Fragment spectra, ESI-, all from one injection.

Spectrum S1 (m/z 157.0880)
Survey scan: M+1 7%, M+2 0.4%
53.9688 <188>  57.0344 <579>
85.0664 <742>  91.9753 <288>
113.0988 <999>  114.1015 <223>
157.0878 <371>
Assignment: Tentative composition C8H13O3-. Eluted at 1.3 min. CE 53.

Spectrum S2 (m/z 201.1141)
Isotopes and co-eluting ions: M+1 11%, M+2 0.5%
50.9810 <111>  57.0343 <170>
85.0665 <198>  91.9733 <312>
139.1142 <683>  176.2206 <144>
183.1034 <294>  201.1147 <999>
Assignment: Ion C10H17O4-, likely [M-H]- of C10H18O4; structure open. Eluted at 1.4 min. CE 53.
Possible structures for C10H18O4 [M-H]- (probability): Sebacic acid, O=C(O)CCCCCCCCC(=O)O 0.26; 3-tert-butyladipic acid, CC(C)(C)C(CCC(=O)O)CC(=O)O 0.05; something else 0.69
Annotated peaks: 201.1147: C10H17O4- precursor; 183.1034: C10H15O3- (loss of H2O); 139.1142: C9H15O- (loss of CH2O3); 85.0665: C5H9O-; 57.0343: C3H5O-

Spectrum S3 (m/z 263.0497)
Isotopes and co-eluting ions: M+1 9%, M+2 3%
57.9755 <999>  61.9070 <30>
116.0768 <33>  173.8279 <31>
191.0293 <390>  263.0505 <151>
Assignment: Ion C12H11N2O3S-, likely [M-H]- of C12H12N2O3S; structure open. This scan alone may not settle the call. Eluted at 1.3 min. CE 53.
Possible structures for C12H12N2O3S [M-H]- (probability): O=C(O)CCC1NC(=S)N(c2ccccc2)C1=O 0.18; something else 0.82
Annotated peaks: 263.0505: C12H11N2O3S- precursor; 191.0293: C9H7N2OS- (loss of C3H4O2); 57.9755: CNS-

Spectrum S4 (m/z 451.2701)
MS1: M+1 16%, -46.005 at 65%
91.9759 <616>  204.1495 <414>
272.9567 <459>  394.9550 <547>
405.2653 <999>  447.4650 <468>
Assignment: Tentative composition C25H39O7-. This scan alone may not settle the call. Some main peaks are unassigned, so the spectrum may be mixed. Eluted at 1.4 min. CE 53.

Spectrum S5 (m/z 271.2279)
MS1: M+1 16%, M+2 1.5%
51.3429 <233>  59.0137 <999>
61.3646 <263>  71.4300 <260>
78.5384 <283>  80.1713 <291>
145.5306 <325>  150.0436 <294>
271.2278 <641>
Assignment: The ion is C16H31O3-. This scan alone may not settle the call. Some main peaks are unassigned, so the spectrum may be mixed. Eluted at 1.2 min. CE 53.

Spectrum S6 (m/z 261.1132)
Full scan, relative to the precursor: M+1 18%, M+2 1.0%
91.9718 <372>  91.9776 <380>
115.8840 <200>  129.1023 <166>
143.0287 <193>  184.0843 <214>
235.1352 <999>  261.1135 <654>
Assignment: Tentative composition C15H17O4-. This scan alone may not settle the call. Some main peaks are unassigned, so the spectrum may be mixed. Eluted at 1.1 min. CE 53.

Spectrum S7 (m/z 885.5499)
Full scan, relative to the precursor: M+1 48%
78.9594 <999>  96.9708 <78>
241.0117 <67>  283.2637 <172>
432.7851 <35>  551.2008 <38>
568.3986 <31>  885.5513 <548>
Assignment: Likely the lipid PI 38:4 (C47H83O13P, [M-H]-). Eluted at 1.1 min. CE 53.
Annotated peaks: 885.5513: C47H82O13P- precursor; 241.0117: C6H10O8P-; 96.9708: H2O4P-; 78.9594: O3P-

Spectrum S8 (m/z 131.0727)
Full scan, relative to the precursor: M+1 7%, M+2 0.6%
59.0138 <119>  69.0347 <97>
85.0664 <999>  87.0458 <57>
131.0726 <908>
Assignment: No formula scored well. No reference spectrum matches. Eluted at 1.4 min. CE 53.

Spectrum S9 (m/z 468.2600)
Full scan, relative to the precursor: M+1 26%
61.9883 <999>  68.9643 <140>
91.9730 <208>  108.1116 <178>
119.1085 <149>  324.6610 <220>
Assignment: Ranked ion formulas (unconfirmed): C24H38NO8- 0.57. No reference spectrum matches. Eluted at 1.3 min. CE 53.

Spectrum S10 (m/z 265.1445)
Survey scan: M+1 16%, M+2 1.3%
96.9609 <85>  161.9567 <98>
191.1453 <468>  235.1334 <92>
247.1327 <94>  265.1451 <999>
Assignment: Ion C15H21O4-, likely [M-H]- of C15H22O4; structure open. Eluted at 1.2 min. CE 53.
Possible structures for C15H22O4 [M-H]- (probability): CC1C(=O)CC2C3CCC(C(=O)O)C12CC3(C)CO 0.43; something else 0.57
Annotated peaks: 265.1451: C15H21O4- precursor; 191.1453: C13H19O- (loss of C2H2O3)

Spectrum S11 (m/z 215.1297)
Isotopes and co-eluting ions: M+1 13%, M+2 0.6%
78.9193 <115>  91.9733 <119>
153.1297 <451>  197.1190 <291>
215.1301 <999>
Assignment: Ion C11H19O4-, likely [M-H]- of C11H20O4; structure open. Eluted at 1.3 min. CE 53.
Possible structures for C11H20O4 [M-H]- (probability): Undecanedioic acid, O=C(O)CCCCCCCCCC(=O)O 0.16; something else 0.84
Annotated peaks: 215.1301: C11H19O4- precursor; 197.1190: C11H17O3- (loss of H2O); 153.1297: C10H17O- (loss of CH2O3)

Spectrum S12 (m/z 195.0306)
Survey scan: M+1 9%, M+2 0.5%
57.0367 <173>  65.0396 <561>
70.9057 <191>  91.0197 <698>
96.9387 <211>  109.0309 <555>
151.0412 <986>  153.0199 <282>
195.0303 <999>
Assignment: Ion C9H7O5-, likely [M-H]- of C9H8O5; structure open. Eluted at 1.3 min. CE 53.
Possible structures for C9H8O5 [M-H]- (probability): (3-carboxyoxyphenyl) acetate, CC(=O)Oc1cccc(OC(=O)O)c1 0.16; something else 0.84
Annotated peaks: 195.0303: C9H7O5- precursor; 153.0199: C7H5O4- (loss of C2H2O); 151.0412: C8H7O3- (loss of CO2); 65.0396: C5H5-

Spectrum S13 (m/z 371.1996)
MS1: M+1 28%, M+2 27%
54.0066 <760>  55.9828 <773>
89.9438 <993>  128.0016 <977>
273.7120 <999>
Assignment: Tentative composition C20H32ClO4-. This scan alone may not settle the call. Some main peaks are unassigned, so the spectrum may be mixed. Eluted at 1.3 min. CE 53.

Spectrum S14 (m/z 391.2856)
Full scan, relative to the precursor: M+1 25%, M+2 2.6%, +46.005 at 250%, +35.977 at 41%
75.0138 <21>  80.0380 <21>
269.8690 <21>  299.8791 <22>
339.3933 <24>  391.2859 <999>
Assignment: Tentative composition C24H39O4-. Another ion of the same compound would help confirm this. Eluted at 1.4 min. CE 53.

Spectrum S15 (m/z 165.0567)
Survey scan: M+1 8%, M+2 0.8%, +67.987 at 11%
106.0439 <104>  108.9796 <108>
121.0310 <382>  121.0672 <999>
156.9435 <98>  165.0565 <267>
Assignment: Tentative composition C9H9O3-. Eluted at 1.3 min. CE 53.
Annotated peaks: 165.0565: C9H9O3- precursor; 121.0672: C8H9O- (loss of CO2)

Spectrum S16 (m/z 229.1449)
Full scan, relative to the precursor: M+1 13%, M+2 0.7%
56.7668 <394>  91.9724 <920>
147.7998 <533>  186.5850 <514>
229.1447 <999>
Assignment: Tentative composition C12H21O4-. This scan alone may not settle the call. Some main peaks are unassigned, so the spectrum may be mixed. Eluted at 1.3 min. CE 53.

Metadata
Organism: Rattus norvegicus
MS platform: Thermo Q Exactive Orbitrap
Sample: health: control (group housed); treatment: vehicle (saline); material: serum; time: 3 weeks treatment; chromatography: HILIC; SeQuant ZIC-HILIC (150 x 2.1mm,5um); group: Control
Title: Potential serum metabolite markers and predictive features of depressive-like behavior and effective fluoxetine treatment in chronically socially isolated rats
